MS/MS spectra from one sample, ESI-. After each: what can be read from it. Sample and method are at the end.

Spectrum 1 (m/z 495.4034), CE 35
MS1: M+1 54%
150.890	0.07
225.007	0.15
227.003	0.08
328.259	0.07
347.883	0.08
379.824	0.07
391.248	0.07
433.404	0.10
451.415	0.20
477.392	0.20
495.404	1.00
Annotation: Best ion formula, uncertain: C30H55O5-. RT = 2.4 min.
Possible structures for C30H56O5 [M-H]- (probability): 2-dodecyl-2-(12-ethoxydodec-2-enyl)butanedioic acid, CCCCCCCCCCCCC(CC=CCCCCCCCCCOCC)(CC(=O)O)C(=O)O: 0.11; other: 0.89
Peak assignments: m/z 495.404 precursor; m/z 477.392 C30H53O4- (loss of H2O); m/z 451.415 C29H55O3- (loss of CO2); m/z 433.404 C29H53O2- (loss of CH2O3)

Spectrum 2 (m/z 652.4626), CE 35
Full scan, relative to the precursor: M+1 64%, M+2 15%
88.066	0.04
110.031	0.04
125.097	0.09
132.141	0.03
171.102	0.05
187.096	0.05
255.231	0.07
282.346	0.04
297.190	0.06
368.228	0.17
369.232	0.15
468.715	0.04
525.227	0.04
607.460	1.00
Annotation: Formula candidates: C33H66NO11- (73% of fragment height). RT = 2.9 min

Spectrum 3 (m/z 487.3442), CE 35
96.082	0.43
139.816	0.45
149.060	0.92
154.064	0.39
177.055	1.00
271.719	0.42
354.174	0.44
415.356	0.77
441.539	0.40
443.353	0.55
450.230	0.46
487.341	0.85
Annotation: C30H47O5-; most likely C30H48O5 as [M-H]-. No structure assigned. A better scan would help confirm this. RT = 3.0 min.
Peak assignments: m/z 487.341 precursor; m/z 443.353 C29H47O3- (loss of CO2); m/z 415.356 C28H47O2- (loss of C2O3); m/z 177.055 C10H9O3-; m/z 149.060 C9H9O2-

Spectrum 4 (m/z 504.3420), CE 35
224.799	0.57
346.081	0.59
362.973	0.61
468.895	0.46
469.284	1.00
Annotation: Best ion formula, uncertain: C26H47N3NaO5-. This ion alone may not settle the call. Much of the strong signal is not assigned to this ion. RT = 2.9 min

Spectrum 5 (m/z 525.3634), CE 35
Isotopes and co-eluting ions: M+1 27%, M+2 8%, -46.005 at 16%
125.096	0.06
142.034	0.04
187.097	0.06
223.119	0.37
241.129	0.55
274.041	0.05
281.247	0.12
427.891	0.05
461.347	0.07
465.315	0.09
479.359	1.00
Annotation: Neutral losses: CH2O2 to 479.359. Formula candidates: C27H49N4O6- (95% of fragment height). RT = 2.6 min

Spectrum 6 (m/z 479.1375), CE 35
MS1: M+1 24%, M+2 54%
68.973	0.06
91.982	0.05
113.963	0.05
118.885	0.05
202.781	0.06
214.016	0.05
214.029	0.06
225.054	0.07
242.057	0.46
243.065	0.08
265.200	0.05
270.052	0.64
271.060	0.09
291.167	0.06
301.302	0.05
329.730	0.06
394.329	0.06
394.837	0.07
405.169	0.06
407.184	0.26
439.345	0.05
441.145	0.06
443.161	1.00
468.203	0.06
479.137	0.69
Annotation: Neutral losses: HCl to 443.161. Formula candidates: C26H24ClN2O5- (54% of fragment height). RT = 2.4 min

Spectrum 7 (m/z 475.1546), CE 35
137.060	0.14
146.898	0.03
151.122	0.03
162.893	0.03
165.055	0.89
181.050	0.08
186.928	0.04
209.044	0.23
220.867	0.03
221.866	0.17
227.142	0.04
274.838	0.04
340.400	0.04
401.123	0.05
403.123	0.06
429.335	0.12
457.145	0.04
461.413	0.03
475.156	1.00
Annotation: Not annotated. The spectrum may be mixed. RT = 2.8 min

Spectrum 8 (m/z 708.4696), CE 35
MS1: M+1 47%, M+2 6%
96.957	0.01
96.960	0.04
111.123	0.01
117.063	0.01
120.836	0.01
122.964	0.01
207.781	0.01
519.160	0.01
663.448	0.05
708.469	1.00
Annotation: Neutral losses: CH3NO to 663.448. Formula candidates: C36H70NO10S- (56% of fragment height). RT = 2.6 min

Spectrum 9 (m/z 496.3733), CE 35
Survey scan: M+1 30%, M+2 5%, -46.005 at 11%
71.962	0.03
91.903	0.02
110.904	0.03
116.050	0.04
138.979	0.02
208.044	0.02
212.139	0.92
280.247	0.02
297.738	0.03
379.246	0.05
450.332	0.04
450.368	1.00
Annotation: Neutral losses: CH2O2 to 450.368. Formula candidates: C25H55NO6P- (78% of fragment height). RT = 3.0 min

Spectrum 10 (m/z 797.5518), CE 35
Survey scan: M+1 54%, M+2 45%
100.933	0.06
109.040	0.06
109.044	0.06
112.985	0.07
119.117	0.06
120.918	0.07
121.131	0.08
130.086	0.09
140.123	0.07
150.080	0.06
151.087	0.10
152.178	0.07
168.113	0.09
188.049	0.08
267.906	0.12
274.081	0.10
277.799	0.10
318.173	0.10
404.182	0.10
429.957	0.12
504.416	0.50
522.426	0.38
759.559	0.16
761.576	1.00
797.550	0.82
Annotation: Neutral losses: HCl to 761.576. RT = 2.7 min

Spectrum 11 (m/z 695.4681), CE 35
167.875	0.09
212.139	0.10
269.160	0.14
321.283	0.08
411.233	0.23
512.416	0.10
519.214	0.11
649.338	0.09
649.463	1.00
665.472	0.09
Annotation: Best ion formula, uncertain: C39H67O10-. Likely class: Glycerolipids. A better scan would help confirm this. RT = 2.6 min.
Peak assignments: m/z 649.463 C38H65O8- (loss of CH2O2); m/z 411.233 C22H35O7-; m/z 269.160 C11H25O7-

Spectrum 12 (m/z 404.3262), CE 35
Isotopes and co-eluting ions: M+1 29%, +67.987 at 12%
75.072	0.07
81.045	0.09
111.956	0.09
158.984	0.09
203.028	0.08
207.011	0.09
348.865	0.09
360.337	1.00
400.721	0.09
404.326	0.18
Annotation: Neutral losses: CO2 to 360.337. Formula candidates: C24H42N3O2- (39% of fragment height). RT = 2.7 min

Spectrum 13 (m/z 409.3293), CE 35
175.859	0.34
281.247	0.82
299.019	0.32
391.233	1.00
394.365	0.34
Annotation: The ion is C25H45O4-. A better scan would help confirm this. Much of the strong signal is not assigned to this ion. RT = 2.9 min

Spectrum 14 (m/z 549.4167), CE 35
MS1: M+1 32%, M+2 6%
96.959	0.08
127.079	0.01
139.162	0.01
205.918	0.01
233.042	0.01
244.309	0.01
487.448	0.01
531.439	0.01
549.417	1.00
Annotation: Formula candidates: C30H61O6S- (41% of fragment height). RT = 2.7 min

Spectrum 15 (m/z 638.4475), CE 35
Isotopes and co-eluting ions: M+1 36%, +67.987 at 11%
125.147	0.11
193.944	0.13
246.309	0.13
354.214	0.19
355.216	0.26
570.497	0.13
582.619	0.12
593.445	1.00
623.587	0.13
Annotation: Formula candidates: C32H64NO11- (48% of fragment height). RT = 2.8 min

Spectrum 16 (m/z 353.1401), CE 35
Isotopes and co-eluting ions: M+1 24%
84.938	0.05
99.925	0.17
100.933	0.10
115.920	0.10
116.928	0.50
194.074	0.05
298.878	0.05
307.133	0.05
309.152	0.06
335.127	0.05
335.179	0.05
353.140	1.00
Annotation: Neutral losses: H2O to 335.127, CO2 to 309.152. RT = 2.5 min

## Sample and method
Organism: Homo sapiens
Mass spectrometer: Obitrap ID-X Tribrid
Decomposition stage: Skeletonised
Material: tibial bone
Time: 834 days post-mortem
Clinical group: deceased body donor
Method: HILIC, negative ESI, metabolomics
Study: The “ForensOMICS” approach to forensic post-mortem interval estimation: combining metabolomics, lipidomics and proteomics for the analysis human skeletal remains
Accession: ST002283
